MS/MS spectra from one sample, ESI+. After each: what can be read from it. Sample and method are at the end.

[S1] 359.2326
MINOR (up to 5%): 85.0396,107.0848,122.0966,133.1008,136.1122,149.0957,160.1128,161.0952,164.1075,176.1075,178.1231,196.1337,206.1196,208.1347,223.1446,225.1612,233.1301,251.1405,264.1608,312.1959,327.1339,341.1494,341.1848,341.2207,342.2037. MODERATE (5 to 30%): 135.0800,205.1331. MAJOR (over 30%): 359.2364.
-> Candidate ion formulas, none certain: C21H31N2O3+ (50% of fragment height). If right, neutral C21H30N2O3, [M+H]+. Under C21H31N2O3+: assigned ions: 341.2207 C21H29N2O2+, 205.1331 C12H17N2O+, 161.0952 C11H13O+, 149.0957 C10H13O+, 136.1122 C9H14N+, 135.0800 C9H11O+, 133.1008 C10H13+, 122.0966 C8H12N+, 107.0848 C8H11+, 85.0396 C3H5N2O+. Precursor loses H2O to 341.2207. Retention time: 288 s.

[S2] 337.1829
MINOR (up to 5%): 61.0103,99.0797,105.0694 [C8H9+],107.0846 [C8H11+],113.0410,117.0359,117.0693 [C9H9+],119.0847,125.0952 [C8H13O+],129.0363 [C6H9OS+],129.0690,137.0413 [C8H9S+],143.0852 [C11H11+],145.1005 [C11H13+],151.0576 [C9H11S+],159.1164,161.1317,165.0726,171.1164 [C13H15+],189.1264,203.0883,205.1035,211.1482 [C16H19+],245.1346,305.1491. MODERATE (5 to 30%): 277.1611 [C17H25OS+],295.1716 [C17H27O2S+]. MAJOR (over 30%): 337.1823 [C19H29O3S+ (precursor)].
-> Best ion formula, uncertain: C19H29O3S+. Retention time: 311 s.

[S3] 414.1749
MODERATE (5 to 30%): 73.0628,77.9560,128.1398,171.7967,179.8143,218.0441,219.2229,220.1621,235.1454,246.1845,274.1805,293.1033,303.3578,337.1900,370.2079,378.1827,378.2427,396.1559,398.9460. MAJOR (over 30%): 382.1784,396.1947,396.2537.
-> Best ion formula, uncertain: C19H28NO9+. This scan alone may not settle the call. Retention time: 256 s.

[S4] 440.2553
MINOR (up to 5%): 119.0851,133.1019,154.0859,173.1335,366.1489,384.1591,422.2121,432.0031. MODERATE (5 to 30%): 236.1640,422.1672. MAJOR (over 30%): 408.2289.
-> Candidate ion formulas, none certain: C23H39NO5P+ (39% of fragment height). Precursor loses CH4O to 408.2289. Retention time: 343 s.

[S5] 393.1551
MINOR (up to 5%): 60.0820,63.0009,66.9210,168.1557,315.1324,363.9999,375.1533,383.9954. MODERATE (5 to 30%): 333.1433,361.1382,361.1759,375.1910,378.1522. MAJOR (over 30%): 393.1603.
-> Best ion formula, uncertain: C20H25O8+. This scan alone may not settle the call. Retention time: 268 s.

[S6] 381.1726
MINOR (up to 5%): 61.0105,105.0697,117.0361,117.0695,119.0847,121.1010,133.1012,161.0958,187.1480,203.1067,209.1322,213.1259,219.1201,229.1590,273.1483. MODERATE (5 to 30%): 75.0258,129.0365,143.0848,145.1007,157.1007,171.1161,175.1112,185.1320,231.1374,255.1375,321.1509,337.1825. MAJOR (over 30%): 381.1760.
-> Candidate ion formulas, none certain: C20H29O5S+ (88% of fragment height). Precursor loses CO2 to 337.1825, C2H4O2 to 321.1509, C6H10O5 to 219.1201. Low-mass fragments fit 171.1161 C13H15+, 157.1007 C12H13+, 145.1007 C11H13+, 143.0848 C11H11+, 121.1010 C9H13+, 119.0847 C9H11+, 117.0695 C9H9+, 105.0697 C8H9+. Retention time: 303 s.

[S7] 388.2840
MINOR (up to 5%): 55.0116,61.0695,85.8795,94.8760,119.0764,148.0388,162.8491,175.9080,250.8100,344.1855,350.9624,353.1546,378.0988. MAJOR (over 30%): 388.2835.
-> The ion is C24H38NO3+. This scan alone may not settle the call. Retention time: 290 s.

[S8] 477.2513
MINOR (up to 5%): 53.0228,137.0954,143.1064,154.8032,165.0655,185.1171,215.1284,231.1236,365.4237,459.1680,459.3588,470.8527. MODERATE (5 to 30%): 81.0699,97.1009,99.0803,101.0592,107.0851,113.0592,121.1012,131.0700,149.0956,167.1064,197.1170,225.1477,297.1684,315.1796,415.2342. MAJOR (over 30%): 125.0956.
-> Low-mass fragments fit 167.1064 C10H15O2+, 149.0956 C10H13O+, 131.0700 C6H11O3+, 125.0956 C8H13O+, 121.1012 C9H13+, 113.0592 C6H9O2+, 107.0851 C8H11+, 101.0592 C5H9O2+, 99.0803 C6H11O+, 97.1009 C7H13+, 81.0699 C6H9+. Retention time: 319 s.

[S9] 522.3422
MINOR (up to 5%): 56.0361,58.0373,72.0450,77.0715,83.0635,189.0888,367.6743,416.3134 [C26H42NO3+],486.3228. MODERATE (5 to 30%): 110.0957 [C7H12N+],434.3245 [C26H44NO4+],504.3303 [C29H46NO6+]. MAJOR (over 30%): 522.3424 [C29H48NO7+ (precursor)].
-> Best ion formula, uncertain: C29H48NO7+. Retention time: 370 s.

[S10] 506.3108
MINOR (up to 5%): 322.2011,470.2920. MODERATE (5 to 30%): 488.3018. MAJOR (over 30%): 110.0960 [C7H12N+].
-> Best ion formula, uncertain: C28H44NO7+. This scan alone may not settle the call. Retention time: 338 s.

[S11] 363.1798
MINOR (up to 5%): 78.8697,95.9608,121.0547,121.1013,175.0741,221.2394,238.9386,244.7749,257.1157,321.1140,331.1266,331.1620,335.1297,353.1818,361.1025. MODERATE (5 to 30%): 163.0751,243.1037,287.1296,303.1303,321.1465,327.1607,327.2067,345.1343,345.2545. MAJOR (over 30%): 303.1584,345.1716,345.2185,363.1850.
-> Ion C20H27O6+, likely [M+H]+ of C20H26O6; structure open. Retention time: 362 s.

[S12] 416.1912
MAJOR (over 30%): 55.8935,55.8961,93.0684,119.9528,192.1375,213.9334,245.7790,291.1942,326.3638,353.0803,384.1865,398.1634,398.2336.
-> Best ion formula, uncertain: C19H30NO9+. This ion alone may not settle the call. Retention time: 299 s.

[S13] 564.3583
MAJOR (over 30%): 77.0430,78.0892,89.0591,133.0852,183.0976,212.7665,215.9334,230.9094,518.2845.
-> [M+NH4]+ of C24H50O13, probably dodecaethylene glycol, OCCOCCOCCOCCOCCOCCOCCOCCOCCOCCOCCOCCO. Retention time: 245 s.

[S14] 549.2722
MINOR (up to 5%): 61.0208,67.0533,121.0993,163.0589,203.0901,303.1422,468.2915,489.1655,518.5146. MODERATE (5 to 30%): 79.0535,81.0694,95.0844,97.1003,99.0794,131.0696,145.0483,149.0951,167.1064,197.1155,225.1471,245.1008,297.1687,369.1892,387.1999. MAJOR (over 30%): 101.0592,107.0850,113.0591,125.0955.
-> Candidate ion formulas, none certain: C26H45O10S+ (79% of fragment height). Low-mass fragments fit 167.1064 C10H15O2+, 149.0951 C10H13O+, 131.0696 C6H11O3+, 125.0955 C8H13O+, 113.0591 C6H9O2+, 107.0850 C8H11+, 101.0592 C5H9O2+, 81.0694 C6H9+, 79.0535 C6H7+. Retention time: 341 s.

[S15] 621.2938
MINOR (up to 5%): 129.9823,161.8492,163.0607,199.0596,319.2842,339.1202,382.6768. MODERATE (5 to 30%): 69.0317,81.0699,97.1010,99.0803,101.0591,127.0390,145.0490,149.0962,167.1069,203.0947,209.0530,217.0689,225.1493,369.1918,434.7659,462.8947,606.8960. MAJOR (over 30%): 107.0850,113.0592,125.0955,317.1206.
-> Low-mass fragments fit 145.0490 C6H9O4+, 125.0955 C8H13O+, 113.0592 C6H9O2+, 107.0850 C8H11+, 101.0591 C5H9O2+, 99.0803 C6H11O+, 97.1010 C7H13+, 81.0699 C6H9+. Retention time: 359 s.

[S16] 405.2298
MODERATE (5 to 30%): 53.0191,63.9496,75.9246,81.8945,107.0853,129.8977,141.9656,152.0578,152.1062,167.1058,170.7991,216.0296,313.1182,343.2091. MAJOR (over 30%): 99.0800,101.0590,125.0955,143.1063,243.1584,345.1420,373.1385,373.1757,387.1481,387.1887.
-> Candidate ion formulas, none certain: C20H37O6S+ (45% of fragment height). Low-mass fragments fit 152.1062 C9H14NO+, 143.1063 C8H15O2+, 125.0955 C8H13O+, 107.0853 C8H11+, 101.0590 C5H9O2+, 99.0800 C6H11O+. Retention time: 295 s.

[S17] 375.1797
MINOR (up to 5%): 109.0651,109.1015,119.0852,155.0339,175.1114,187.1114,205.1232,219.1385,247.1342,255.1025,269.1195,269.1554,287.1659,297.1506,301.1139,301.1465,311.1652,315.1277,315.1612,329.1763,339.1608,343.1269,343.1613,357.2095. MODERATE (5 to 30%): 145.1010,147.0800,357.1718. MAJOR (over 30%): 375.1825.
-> Low-mass fragments fit 145.1010 C11H13+, 119.0852 C9H11+. Retention time: 384 s.

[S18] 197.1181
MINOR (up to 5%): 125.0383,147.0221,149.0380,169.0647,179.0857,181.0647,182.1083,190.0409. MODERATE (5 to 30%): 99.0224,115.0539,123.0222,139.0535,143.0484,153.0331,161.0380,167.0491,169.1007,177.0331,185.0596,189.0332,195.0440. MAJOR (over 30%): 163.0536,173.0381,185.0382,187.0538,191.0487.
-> Low-mass fragments fit 169.1007 C13H13+. Retention time: 271 s.

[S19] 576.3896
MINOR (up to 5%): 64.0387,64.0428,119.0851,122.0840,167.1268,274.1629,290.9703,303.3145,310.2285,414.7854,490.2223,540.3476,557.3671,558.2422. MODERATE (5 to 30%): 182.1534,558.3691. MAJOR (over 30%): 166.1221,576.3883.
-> Candidate ion formulas, none certain: C33H54NO7+ (41% of fragment height). Low-mass fragments fit 166.1221 C10H16NO+. Retention time: 355 s.

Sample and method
Source given for the study: environmental samples
MS platform: LTQ Orbitrap Elite
Preparation in this study: Seawater dissolved organic matter extracted by PPL solid-phase extraction; DDA LC-MS/MS in positive mode on an LTQ Orbitrap Elite.
Study design: Marine dissolved organic matter was collected from a pier over a diel cycle in 2022 and profiled by non-targeted LC-MS/MS in positive mode.
Material: seawater dissolved organic matter
Extract: PPL solid-phase extraction
Method: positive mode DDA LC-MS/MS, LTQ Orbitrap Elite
Setting: coastal pier, diel sampling
Study: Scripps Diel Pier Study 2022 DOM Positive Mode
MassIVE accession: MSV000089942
